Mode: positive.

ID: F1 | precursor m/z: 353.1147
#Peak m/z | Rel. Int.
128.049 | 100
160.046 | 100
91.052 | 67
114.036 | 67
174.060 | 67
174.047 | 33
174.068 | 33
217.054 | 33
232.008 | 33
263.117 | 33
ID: Tentative composition C16H21N2O5S+. Retention 244 s.

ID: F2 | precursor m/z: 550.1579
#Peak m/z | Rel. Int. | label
329.087 | 100 | C18H14N2NaO3+
375.101 | 100 | 
329.105 | 67 | 
548.449 | 67 | 
207.026 | 33 | 
253.123 | 33 | 
285.096 | 33 | 
285.124 | 33 | 
331.089 | 33 | 
357.086 | 33 | 
ID: Tentative composition C26H29N3NaO7S+. Another ion of the same compound would help confirm this. Retention 244 s.

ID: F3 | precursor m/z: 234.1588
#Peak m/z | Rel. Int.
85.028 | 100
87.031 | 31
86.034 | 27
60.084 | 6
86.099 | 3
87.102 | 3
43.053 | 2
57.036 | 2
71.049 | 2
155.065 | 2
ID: Tentative composition C11H22NO4+. The selected precursor is its M+2 isotope peak. Retention 246 s.

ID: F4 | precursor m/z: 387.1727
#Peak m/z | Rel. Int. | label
138.056 | 100 | 
120.079 | 51 | 
204.089 | 50 | 
168.063 | 39 | 
186.072 | 38 | 
126.057 | 24 | 
166.085 | 23 | C9H12NO2+
144.064 | 21 | C6H10NO3+
98.062 | 5 | 
84.044 | 3 | 
ID: Tentative composition C17H27N2O8+. Retention 247 s.
Ranked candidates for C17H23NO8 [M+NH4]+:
  CC(=O)NC1C(OC(Cc2ccccc2)C(=O)O)OC(CO)C(O)C1O (in silico) 0.11
  COc1cc(C(C)=O)ccc1OC1OC(CO)C(O)C(O)C1NC(C)=O 0.08
  other 0.81

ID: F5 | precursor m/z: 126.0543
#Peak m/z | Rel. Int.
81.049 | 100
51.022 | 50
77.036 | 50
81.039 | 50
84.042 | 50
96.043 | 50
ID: Ion formula C6H8NO2+; adduct and structure open. Possibly formed in the source. Some main peaks are unassigned, so the spectrum may be mixed. Retention 248 s.

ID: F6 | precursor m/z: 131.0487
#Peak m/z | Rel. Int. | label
77.039 | 100 | C6H5+ (C3H2O lost)
103.053 | 22 | C8H7+ (CO lost)
43.031 | 6 | 
44.050 | 6 | 
51.020 | 6 | 
70.064 | 6 | 
ID: Ion formula C9H7O+; adduct and structure open. A better scan would help confirm this. Retention 248 s.

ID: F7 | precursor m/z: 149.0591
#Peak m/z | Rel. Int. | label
77.038 | 100 | C6H5+ (C3H4O2 lost)
103.056 | 66 | 
79.053 | 40 | C6H7+ (C3H2O2 lost)
91.051 | 40 | 
93.069 | 26 | C7H9+ (C2O2 lost)
93.036 | 13 | 
ID: Ion C9H9O2+, likely [M+H]+ of C9H8O2; structure open. Retention 248 s.

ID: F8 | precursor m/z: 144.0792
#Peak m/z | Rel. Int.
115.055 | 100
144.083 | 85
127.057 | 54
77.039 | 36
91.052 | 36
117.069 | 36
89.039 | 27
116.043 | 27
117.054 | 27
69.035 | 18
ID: Losses from the precursor: HCN to 117.069. Small ions: 89.039 C7H5+, 77.039 C6H5+, 69.035 C4H5O+. No formula scored well. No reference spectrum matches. Retention 248 s.

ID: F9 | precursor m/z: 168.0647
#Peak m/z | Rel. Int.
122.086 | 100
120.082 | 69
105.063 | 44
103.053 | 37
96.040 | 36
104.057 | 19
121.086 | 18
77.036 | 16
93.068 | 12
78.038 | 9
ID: Ion formula C8H10NO3+; adduct and structure open. A better scan would help confirm this. Some main peaks are unassigned, so the spectrum may be mixed. Retention 248 s.

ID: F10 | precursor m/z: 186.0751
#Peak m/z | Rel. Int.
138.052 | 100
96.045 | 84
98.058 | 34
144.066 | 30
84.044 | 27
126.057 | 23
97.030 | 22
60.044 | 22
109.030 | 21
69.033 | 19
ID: Ion C8H12NO4+, likely [M+H-2H2O]+ of C8H15NO6; structure open. Retention 248 s.

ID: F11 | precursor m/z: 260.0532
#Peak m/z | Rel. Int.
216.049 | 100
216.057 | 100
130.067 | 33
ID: Ion formula C8H15KNO6+; adduct and structure open. Another ion of the same compound would help confirm this. Some main peaks are unassigned, so the spectrum may be mixed. Retention 249 s.

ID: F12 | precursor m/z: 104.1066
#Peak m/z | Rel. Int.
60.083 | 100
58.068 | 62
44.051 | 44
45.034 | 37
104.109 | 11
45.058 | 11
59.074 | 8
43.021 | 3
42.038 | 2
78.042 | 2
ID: Ion formula C5H14NO+; adduct and structure open. Another ion of the same compound would help confirm this. Some main peaks are unassigned, so the spectrum may be mixed. Retention 250 s.

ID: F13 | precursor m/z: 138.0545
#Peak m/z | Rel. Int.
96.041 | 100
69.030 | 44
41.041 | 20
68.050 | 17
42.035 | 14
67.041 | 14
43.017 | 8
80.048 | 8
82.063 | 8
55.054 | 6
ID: Ion formula C7H8NO2+; adduct and structure open. Possibly formed in the source. Some main peaks are unassigned, so the spectrum may be mixed. Retention 250 s.

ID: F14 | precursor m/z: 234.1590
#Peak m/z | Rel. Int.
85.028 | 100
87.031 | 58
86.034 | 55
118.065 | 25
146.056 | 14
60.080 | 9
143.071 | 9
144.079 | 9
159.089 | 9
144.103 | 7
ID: Small ions: 118.065 C8H8N+, 60.080 C3H10N+. No formula scored well. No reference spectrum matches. Retention 250 s.

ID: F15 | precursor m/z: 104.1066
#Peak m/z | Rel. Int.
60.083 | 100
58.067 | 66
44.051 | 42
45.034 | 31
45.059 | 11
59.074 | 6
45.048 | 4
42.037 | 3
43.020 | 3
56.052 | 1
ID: Ion formula C5H14NO+; adduct and structure open. Another ion of the same compound would help confirm this. Some main peaks are unassigned, so the spectrum may be mixed. Retention 251 s.

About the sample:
Organism or sample type: Homo sapiens
Instrument: ABI Sciex 6600 TripleTOF
Study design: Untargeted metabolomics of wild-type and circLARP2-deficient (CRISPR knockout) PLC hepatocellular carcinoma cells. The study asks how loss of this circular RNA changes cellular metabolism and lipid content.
Genotype: wild type
Strain: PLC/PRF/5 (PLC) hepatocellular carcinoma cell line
Material: Cultured cells
Sample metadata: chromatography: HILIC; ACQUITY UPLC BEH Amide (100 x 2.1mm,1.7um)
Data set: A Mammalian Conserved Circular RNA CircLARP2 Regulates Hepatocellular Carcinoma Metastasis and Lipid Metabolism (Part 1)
